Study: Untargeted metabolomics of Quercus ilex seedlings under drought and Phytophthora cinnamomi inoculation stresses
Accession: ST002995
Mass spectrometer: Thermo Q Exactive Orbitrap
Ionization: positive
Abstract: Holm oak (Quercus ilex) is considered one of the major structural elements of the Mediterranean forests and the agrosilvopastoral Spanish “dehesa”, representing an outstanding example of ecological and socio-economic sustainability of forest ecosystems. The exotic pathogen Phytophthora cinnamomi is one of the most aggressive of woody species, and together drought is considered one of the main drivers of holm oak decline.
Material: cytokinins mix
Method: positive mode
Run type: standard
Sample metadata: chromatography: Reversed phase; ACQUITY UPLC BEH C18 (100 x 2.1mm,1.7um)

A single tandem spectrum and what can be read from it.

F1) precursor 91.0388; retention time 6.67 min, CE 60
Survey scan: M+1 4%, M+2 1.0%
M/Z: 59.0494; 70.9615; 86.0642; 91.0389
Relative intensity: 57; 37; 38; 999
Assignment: Composition C3H7O3+; not identified further.
